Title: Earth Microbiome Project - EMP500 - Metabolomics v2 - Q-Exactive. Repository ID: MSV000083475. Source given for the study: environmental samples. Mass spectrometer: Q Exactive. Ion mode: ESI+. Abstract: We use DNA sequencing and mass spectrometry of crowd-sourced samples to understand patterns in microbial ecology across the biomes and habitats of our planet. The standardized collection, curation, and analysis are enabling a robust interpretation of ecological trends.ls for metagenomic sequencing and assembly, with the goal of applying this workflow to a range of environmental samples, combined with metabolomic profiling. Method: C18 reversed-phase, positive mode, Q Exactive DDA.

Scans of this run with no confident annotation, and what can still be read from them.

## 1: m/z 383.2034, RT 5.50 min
57.070 [612] = C4H9+,
67.055 [759] = C5H7+,
81.070 [993] = C6H9+,
93.070 [529] = C7H9+,
95.085 [962] = C7H11+,
109.101 [1000] = C8H13+,
121.101 [508],
347.294 [893],
365.304 [919],
383.200 [486] = C18H32NaO7+ precursor
-> Ion C18H32NaO7+, likely [M+Na]+ of C18H32O7; structure open. A better scan would help confirm this.
Structure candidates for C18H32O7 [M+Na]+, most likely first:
  CC1OC(OC2CCC(OC3CCC(O)OC3C)OC2C)CCC1O 0.04
  Stagonosporaic acid B, CCC(C)C(O)C(=O)OC(C(=O)OC(C(=O)O)C(C)CC)C(C)CC 0.04
  CCCC(O)CC(=O)OC(CCC)CC(=O)OC(CCC)CC(=O)O (in silico) 0.04
  none of these 0.88

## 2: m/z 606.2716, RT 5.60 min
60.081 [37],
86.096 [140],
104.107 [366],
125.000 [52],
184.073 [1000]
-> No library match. No formula scored well. Small ions: 104.107 C5H14NO+, 86.096 C5H12N+.

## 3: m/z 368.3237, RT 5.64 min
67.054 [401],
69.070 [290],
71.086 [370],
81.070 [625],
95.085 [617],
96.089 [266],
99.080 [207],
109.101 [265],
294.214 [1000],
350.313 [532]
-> Best ion formula, uncertain: C23H43O3+. What was isolated is the M+1 isotope of that ion.

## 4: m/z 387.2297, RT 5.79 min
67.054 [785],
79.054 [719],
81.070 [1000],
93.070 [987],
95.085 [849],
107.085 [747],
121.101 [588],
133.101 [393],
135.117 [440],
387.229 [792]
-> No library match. Formula candidates: C20H36O5P+ 0.11. Small ions: 107.085 C8H11+, 95.085 C7H11+, 93.070 C7H9+, 81.070 C6H9+, 79.054 C6H7+, 67.054 C5H7+.

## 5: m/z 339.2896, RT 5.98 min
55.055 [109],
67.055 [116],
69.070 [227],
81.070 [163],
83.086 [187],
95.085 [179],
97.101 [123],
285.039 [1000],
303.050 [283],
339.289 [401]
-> Composition C21H39O3+; not identified further.

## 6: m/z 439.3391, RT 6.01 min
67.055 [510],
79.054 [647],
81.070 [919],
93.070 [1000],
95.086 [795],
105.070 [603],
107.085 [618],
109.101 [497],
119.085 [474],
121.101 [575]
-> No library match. Formula candidates: C30H47S+ 0.40. Small ions: 119.085 C9H11+, 109.101 C8H13+, 107.085 C8H11+, 105.070 C8H9+, 95.086 C7H11+, 93.070 C7H9+, 81.070 C6H9+, 79.054 C6H7+, 67.055 C5H7+.

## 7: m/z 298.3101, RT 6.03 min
57.070 [213] = C4H9+,
60.081 [94] = C3H10N+,
71.086 [167] = C5H11+,
81.070 [95] = C6H9+,
83.086 [77] = C6H11+,
85.101 [113] = C6H13+,
95.085 [198] = C7H11+,
109.101 [110] = C8H13+ (loss of C11H27NO),
239.237 [1000] = C16H31O+ (loss of C3H9N),
298.310 [955] = C19H40NO+ precursor
-> Ion C19H40NO+, likely [M]+ of C19H40NO; structure open.
Structure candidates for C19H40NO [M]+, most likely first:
  CCCCCCCCCCCCC(=O)CCC[N+](C)(C)C (in silico) 0.15
  trimethyl(5-oxohexadecyl)azanium, CCCCCCCCCCCC(=O)CCCC[N+](C)(C)C 0.05
  none of these 0.80

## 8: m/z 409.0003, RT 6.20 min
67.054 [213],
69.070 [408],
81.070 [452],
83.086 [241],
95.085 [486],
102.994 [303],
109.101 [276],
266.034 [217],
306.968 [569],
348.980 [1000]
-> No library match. Formula candidates: C14H16ClO8P2+ 0.32. Precursor loses C2H4O2 to 348.980. Small ions: 109.101 C8H13+, 95.085 C7H11+, 83.086 C6H11+, 81.070 C6H9+, 69.070 C5H9+, 67.054 C5H7+.
